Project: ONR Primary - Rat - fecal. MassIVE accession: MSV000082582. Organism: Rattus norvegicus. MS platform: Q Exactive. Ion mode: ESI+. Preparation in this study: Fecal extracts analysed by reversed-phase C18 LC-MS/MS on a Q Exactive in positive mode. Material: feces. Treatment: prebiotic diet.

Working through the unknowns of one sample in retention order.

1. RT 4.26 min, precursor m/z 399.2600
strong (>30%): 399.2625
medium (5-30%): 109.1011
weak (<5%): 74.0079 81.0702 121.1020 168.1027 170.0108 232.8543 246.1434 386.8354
Ion C22H36N2NaO3+, likely [M+Na]+ of C22H36N2O3; structure open. This ion alone may not settle the call.
Peak assignments: 399.2625: C22H36N2NaO3+ (precursor); 168.1027: C9H14NO2+; 121.1020: C9H13+; 109.1011: C8H13+; 81.0702: C6H9+

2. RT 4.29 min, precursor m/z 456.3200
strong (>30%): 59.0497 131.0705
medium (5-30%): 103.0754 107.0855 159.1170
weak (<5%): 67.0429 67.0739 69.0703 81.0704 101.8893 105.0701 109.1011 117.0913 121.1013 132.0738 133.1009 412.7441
Fragments with one fitting formula: 159.1170 C12H15+, 131.0705 C6H11O3+, 107.0855 C8H11+, 103.0754 C5H11O2+, 59.0497 C3H7O+.

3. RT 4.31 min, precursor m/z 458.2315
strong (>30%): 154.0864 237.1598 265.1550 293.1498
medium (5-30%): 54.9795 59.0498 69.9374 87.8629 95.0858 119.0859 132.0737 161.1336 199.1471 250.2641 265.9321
Fragments with one fitting formula: 154.0864 C8H12NO2+, 119.0859 C9H11+, 95.0858 C7H11+, 59.0498 C3H7O+.

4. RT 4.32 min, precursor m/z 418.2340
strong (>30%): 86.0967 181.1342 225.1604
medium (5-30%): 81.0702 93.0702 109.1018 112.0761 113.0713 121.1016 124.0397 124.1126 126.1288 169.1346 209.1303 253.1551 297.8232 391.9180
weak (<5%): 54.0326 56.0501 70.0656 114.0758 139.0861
Ranked ion formulas (unconfirmed): C22H32N3O5+ 0.50. Fragments with one fitting formula: 169.1346 C9H17N2O+, 124.1126 C8H14N+, 124.0397 C6H6NO2+, 121.1016 C9H13+, 113.0713 C5H9N2O+, 112.0761 C6H10NO+, 109.1018 C8H13+, 93.0702 C7H9+, 86.0967 C5H12N+, 81.0702 C6H9+. Possible markers: 86.0967 (leucine or isoleucine immonium).

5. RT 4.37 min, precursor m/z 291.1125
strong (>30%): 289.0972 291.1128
Ion formula probably C18H15N2O2+.

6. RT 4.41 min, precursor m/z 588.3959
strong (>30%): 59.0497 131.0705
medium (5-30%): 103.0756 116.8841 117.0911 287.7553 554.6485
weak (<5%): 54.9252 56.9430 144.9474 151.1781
Ranked ion formulas (unconfirmed): C27H58NO12+ 0.29. Fragments with one fitting formula: 131.0705 C6H11O3+, 117.0911 C6H13O2+, 103.0756 C5H11O2+, 59.0497 C3H7O+.

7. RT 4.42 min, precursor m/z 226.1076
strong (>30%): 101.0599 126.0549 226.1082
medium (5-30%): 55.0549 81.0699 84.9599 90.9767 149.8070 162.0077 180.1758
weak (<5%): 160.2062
Ion formula probably C11H16NO4+.
Candidates for C11H15NO4 [M+H]+, with the chance of each: 0.35 5-(3-hydroxy-2-methyl-4-oxo-1-pyridinyl)pentanoic acid, Cc1c(O)c(=O)ccn1CCCCC(=O)O; 0.65 something else
Peak assignments: 226.1082: C11H16NO4+ (precursor); 126.0549: C6H8NO2+; 101.0599: C5H9O2+; 81.0699: C6H9+; 55.0549: C4H7+

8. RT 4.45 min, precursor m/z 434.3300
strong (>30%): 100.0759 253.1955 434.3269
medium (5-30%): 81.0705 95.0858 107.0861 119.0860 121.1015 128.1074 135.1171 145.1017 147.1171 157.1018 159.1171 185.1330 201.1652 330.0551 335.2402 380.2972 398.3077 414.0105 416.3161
Fragments with one fitting formula: 159.1171 C12H15+, 157.1018 C12H13+, 147.1171 C11H15+, 145.1017 C11H13+, 135.1171 C10H15+, 128.1074 C7H14NO+, 121.1015 C9H13+, 119.0860 C9H11+, 107.0861 C8H11+, 100.0759 C5H10NO+, 95.0858 C7H11+, 81.0705 C6H9+.

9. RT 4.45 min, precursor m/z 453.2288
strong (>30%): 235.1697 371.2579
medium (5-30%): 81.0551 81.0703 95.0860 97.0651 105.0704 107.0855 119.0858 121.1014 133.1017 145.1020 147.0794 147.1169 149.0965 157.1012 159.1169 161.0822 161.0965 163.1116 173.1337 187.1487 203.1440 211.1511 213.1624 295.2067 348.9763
Fragments with one fitting formula: 159.1169 C12H15+, 157.1012 C12H13+, 149.0965 C10H13O+, 147.1169 C11H15+, 145.1020 C11H13+, 133.1017 C10H13+, 121.1014 C9H13+, 119.0858 C9H11+, 107.0855 C8H11+, 105.0704 C8H9+, 97.0651 C6H9O+, 95.0860 C7H11+, 81.0703 C6H9+.

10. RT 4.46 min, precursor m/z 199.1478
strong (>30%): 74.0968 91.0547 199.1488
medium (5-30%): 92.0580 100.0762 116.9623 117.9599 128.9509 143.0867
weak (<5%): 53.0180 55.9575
The ion is C15H19+. A better scan would help confirm this. Some main peaks are unassigned, so the spectrum may be mixed.

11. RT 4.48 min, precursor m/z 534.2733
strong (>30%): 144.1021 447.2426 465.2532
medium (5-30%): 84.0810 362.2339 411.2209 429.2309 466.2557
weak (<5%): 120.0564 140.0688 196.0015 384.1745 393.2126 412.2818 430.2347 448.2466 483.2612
Fragments with one fitting formula: 144.1021 C7H14NO2+, 84.0810 C5H10N+.

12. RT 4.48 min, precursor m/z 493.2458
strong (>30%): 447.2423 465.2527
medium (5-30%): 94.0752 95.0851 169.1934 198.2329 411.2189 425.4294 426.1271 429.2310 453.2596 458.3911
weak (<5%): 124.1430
Ranked ion formulas (unconfirmed): C23H41O9S+ 0.18; C25H38N2O6P+ 0.17. Losses from the precursor: CO to 465.2527, CH2O2 to 447.2423, CH2O2 + H2O to 429.2310. Fragments with one fitting formula: 95.0851 C7H11+.

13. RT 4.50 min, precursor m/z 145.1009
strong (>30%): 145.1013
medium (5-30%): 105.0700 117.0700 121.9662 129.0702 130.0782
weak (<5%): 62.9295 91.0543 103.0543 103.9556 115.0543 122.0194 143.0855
The ion is C11H13+.
Peak assignments: 145.1013: C11H13+ (precursor); 130.0782: C10H10+•; 129.0702: C10H9+ (loss of CH4); 117.0700: C9H9+ (loss of C2H4); 115.0543: C9H7+ (loss of C2H6); 105.0700: C8H9+ (loss of C3H4); 103.0543: C8H7+ (loss of C3H6); 91.0543: C7H7+ (loss of C4H6)

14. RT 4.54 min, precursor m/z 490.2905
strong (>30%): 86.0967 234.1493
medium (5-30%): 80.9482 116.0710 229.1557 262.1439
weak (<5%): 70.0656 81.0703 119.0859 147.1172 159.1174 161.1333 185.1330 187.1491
Ion formula probably C26H40N3O6+. Likely class: Carboxylic acids and derivatives.
Peak assignments: 262.1439: C15H20NO3+; 234.1493: C14H20NO2+; 229.1557: C11H21N2O3+; 161.1333: C12H17+; 116.0710: C5H10NO2+; 86.0967: C5H12N+

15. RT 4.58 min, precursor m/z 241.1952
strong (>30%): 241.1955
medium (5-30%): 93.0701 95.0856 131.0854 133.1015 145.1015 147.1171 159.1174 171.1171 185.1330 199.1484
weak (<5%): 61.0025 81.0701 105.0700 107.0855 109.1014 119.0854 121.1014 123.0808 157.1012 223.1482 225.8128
Ion C18H25+, likely [M+H-2H2O]+ of C18H28O2; structure open.
Candidates, with the chance of each: 0.25 19 norandrosterone, CC12CCC3C4CCC(O)CC4CCC3C1CCC2=O as [M+H-2H2O]+; 0.08 CC1=C2CCC3C4=C(CCC3C2CC1)CC(O)CC4 as [M+H-H2O]+; 0.03 CC12CCC3C4=C(CCCC4)CCC3C1CCC2=O as [M+H-H2O]+; 0.64 something else
Peak assignments: 241.1955: C18H25+ (precursor); 199.1484: C15H19+ (loss of C3H6); 185.1330: C14H17+ (loss of C4H8); 171.1171: C13H15+ (loss of C5H10); 159.1174: C12H15+ (loss of C6H10); 157.1012: C12H13+ (loss of C6H12); 147.1171: C11H15+ (loss of C7H10); 145.1015: C11H13+ (loss of C7H12); 133.1015: C10H13+; 131.0854: C10H11+; 121.1014: C9H13+; 119.0854: C9H11+; 109.1014: C8H13+; 107.0855: C8H11+; 105.0700: C8H9+; 95.0856: C7H11+; 93.0701: C7H9+; 81.0701: C6H9+

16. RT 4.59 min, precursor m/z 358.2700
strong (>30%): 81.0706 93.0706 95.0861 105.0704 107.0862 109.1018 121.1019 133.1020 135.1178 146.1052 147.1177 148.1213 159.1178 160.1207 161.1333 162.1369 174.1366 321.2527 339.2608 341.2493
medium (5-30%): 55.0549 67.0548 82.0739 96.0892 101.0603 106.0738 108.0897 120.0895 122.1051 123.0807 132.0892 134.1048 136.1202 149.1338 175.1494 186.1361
Fragments with one fitting formula: 147.1177 C11H15+, 135.1178 C10H15+, 133.1020 C10H13+, 123.0807 C8H11O+, 121.1019 C9H13+, 109.1018 C8H13+, 107.0862 C8H11+, 105.0704 C8H9+, 101.0603 C5H9O2+, 95.0861 C7H11+, 93.0706 C7H9+, 81.0706 C6H9+, 67.0548 C5H7+, 55.0549 C4H7+.
